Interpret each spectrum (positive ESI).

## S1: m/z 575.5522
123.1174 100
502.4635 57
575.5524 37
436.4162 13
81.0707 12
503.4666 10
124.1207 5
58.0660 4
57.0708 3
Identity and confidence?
By mass alone: 123.1174 C9H15+, 81.0707 C6H9+. Candidate ion formulas, none certain: C37H71N2O2+ (81% of fragment height). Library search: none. Observed at 30 s.

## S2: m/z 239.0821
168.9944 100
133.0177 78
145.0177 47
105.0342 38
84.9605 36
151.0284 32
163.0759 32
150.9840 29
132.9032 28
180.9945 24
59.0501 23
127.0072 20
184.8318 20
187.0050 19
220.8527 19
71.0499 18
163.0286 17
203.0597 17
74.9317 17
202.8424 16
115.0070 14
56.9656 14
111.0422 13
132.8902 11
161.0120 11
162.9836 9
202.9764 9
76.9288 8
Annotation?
By mass alone: 71.0499 C4H7O+, 59.0501 C3H7O+. No formula scored well. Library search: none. Observed at 61 s.

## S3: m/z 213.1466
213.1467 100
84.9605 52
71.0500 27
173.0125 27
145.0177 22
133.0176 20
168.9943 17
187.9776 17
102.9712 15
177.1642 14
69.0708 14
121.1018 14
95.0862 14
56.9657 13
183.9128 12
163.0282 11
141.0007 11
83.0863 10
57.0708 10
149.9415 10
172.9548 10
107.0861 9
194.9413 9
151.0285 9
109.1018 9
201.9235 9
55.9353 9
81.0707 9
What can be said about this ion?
Best ion formula, uncertain: C10H22NaO3+. Another ion of the same compound would help confirm this. Much of the strong signal is not assigned to this ion. Observed at 84 s.

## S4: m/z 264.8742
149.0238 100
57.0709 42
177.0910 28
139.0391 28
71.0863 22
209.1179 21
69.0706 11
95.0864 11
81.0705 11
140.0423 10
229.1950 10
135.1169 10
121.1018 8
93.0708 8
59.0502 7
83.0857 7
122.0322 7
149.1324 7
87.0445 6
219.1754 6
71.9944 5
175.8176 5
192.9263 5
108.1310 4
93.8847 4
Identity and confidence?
By mass alone: 59.0502 C3H7O+, 57.0709 C4H9+. No formula scored well. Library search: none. Observed at 93 s.

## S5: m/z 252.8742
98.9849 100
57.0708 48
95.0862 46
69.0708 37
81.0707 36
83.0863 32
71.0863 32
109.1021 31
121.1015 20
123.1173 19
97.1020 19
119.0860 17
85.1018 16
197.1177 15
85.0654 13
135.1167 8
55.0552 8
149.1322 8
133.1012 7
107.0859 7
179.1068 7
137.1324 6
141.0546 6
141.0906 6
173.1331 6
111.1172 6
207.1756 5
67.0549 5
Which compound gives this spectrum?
No formula scored well. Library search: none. Observed at 94 s.

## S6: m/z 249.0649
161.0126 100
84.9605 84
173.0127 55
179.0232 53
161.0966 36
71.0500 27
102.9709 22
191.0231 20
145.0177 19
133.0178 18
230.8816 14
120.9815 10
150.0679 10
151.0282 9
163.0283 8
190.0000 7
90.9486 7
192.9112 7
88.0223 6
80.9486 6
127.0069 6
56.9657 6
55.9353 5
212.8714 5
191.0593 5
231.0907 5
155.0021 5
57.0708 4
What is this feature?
Likely calcium adduct ion: CaC9H16NO3Na+. (p = 0.63). Observed at 117 s.

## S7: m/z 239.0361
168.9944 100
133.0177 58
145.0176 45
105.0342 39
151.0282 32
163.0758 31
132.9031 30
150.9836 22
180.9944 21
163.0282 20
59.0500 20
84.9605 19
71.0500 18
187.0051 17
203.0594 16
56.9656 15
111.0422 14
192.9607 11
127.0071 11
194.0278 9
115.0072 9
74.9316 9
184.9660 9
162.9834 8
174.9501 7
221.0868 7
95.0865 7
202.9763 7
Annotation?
Neutral losses: HCl to 203.0594. By mass alone: 71.0500 C4H7O+, 59.0500 C3H7O+. No formula scored well. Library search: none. Observed at 118 s.

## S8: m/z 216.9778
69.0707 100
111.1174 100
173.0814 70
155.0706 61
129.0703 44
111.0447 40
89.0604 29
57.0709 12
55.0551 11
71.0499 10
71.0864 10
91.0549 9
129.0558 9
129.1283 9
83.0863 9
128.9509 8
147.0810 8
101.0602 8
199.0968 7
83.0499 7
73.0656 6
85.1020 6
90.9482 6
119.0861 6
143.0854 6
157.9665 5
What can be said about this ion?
No formula scored well. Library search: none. Observed at 130 s.

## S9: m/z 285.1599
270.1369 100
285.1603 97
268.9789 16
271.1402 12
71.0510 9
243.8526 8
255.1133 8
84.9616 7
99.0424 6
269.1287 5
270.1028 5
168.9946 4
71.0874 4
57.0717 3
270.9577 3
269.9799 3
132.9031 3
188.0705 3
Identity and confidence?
Likely formula C17H20N2O2 ([M+H]+, ion C17H21N2O2+). A better scan would help confirm this. (p = 0.70). Observed at 144 s.
Peaks:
- 285.1603 = precursor
- 270.1369 = C16H18N2O2+•

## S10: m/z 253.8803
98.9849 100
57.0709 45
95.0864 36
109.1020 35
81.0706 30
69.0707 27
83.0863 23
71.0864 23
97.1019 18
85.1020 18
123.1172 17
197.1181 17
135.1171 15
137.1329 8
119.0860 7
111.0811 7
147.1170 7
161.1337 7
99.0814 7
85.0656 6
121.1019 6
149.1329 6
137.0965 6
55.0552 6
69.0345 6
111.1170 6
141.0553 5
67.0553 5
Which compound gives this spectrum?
No formula scored well. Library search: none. Observed at 151 s.

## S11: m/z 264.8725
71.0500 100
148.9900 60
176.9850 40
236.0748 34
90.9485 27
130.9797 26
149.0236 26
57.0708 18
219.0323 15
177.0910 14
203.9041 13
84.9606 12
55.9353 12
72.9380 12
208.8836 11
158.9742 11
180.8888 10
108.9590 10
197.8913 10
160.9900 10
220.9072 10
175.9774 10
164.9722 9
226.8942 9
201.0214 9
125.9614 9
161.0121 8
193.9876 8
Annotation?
Likely inorganic or metal-containing ion. (p = 0.65). Observed at 151 s.

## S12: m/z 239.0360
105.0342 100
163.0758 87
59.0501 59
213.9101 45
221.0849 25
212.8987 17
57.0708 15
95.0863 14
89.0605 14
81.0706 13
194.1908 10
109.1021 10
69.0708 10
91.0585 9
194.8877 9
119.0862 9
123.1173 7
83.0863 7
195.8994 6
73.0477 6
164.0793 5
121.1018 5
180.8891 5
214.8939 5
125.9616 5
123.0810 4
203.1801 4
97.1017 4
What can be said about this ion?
By mass alone: 119.0862 C9H11+, 89.0605 C4H9O2+, 81.0706 C6H9+, 59.0501 C3H7O+, 57.0708 C4H9+. No formula scored well. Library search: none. Observed at 160 s.

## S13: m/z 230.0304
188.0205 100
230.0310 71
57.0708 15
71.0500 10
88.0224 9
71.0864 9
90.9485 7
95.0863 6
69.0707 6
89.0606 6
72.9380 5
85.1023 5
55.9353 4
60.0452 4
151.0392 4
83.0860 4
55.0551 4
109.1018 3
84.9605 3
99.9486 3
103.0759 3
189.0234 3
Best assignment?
Neutral losses: C2H2O to 188.0205. By mass alone: 71.0500 C4H7O+. Candidate ion formulas, none certain: C8H8NO7+ (31% of fragment height). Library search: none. Observed at 227 s.

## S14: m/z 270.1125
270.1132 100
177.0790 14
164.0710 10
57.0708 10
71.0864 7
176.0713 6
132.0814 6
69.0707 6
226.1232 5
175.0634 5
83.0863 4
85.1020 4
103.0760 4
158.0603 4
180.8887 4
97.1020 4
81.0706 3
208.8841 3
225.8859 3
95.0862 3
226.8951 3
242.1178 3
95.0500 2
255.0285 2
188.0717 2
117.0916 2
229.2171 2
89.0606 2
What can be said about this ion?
The ion is C16H16NO3+. A better scan would help confirm this. (p = 0.97). Observed at 227 s.
Peaks:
- 270.1132 = precursor
- 226.1232 = C15H16NO+
- 188.0717 = C11H10NO2+
- 177.0790 = C10H11NO2+•
- 176.0713 = C10H10NO2+
- 175.0634 = C10H9NO2+•
- 164.0710 = C9H10NO2+
- 158.0603 = C10H8NO+
- 132.0814 = C9H10N+
- 95.0862 = C7H11+
- 95.0500 = C6H7O+
- 83.0863 = C6H11+
- 81.0706 = C6H9+
- 69.0707 = C5H9+
- 57.0708 = C4H9+

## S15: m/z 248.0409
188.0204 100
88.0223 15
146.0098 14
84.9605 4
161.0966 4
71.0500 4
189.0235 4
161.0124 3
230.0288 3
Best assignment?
Neutral losses: C2H4O2 to 188.0204. Candidate ion formulas, none certain: C8H10NO8+ (46% of fragment height). If right, neutral C8H9NO8, [M+H]+. If C8H10NO8+: fragment formulas: 188.0204 C6H6NO6+, 146.0098 C4H4NO5+. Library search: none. Observed at 239 s.

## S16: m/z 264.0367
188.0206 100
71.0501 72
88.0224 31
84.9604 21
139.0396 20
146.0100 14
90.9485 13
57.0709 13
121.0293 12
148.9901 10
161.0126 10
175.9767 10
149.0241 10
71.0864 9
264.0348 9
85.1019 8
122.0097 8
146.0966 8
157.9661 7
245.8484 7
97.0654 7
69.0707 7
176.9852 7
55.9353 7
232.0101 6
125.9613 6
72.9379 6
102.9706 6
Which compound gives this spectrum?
Candidate ion formulas, none certain: C9H14NO4S2+ (71% of fragment height). If right, neutral C9H13NO4S2, [M+H]+. If C9H14NO4S2+: peaks explained: 188.0206 C7H10NOS2+, 149.0241 C8H5O3+, 146.0100 C5H8NS2+, 139.0396 C7H7O3+, 122.0097 C3H8NS2+, 121.0293 C7H5O2+, 97.0654 C6H9O+, 88.0224 C3H6NS+, 85.1019 C6H13+, 71.0864 C5H11+, 71.0501 C4H7O+, 69.0707 C5H9+, 57.0709 C4H9+. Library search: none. Observed at 243 s.

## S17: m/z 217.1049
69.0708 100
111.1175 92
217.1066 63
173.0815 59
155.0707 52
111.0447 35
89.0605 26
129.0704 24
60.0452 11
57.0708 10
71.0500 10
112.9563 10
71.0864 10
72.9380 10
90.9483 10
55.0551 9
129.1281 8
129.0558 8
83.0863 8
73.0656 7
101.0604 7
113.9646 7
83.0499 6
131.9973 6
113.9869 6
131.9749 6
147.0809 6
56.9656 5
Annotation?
By mass alone: 129.0704 C10H9+, 89.0605 C4H9O2+, 73.0656 C4H9O+, 71.0864 C5H11+, 60.0452 C2H6NO+, 57.0708 C4H9+, 55.0551 C4H7+. Commonly read as 89.0605 (polyethylene glycol unit), though other structures fit. No formula scored well. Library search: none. Observed at 265 s.

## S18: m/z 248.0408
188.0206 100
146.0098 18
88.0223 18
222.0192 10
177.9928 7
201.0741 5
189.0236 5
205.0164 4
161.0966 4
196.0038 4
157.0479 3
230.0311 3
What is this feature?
Neutral losses: C2H4O2 to 188.0206. Candidate ion formulas, none certain: C8H10NO8+ (32% of fragment height). If right, neutral C8H9NO8, [M+H]+. If C8H10NO8+: fragments: 188.0206 C6H6NO6+, 146.0098 C4H4NO5+. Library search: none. Observed at 274 s.

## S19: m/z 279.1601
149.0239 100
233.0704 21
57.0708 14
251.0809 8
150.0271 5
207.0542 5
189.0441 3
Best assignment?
The ion is C16H23O4+. A better scan would help confirm this. (p = 0.95). Observed at 276 s.
Peaks:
- 149.0239 = C8H5O3+
- 57.0708 = C4H9+
Possible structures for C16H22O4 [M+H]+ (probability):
- Octyl hydrogen phthalate, CCCCCCCCOC(=O)c1ccccc1C(=O)O, p=5%
- Dibutyl phthalate, CCCCOC(=O)c1ccccc1C(=O)OCCCC, p=4%
- Diisobutyl phthalate, CC(C)COC(=O)c1ccccc1C(=O)OCC(C)C, p=4%
- not listed, p=87%

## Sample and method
Source given for the study: environmental samples
Method: hydroxyl derivatization
Title: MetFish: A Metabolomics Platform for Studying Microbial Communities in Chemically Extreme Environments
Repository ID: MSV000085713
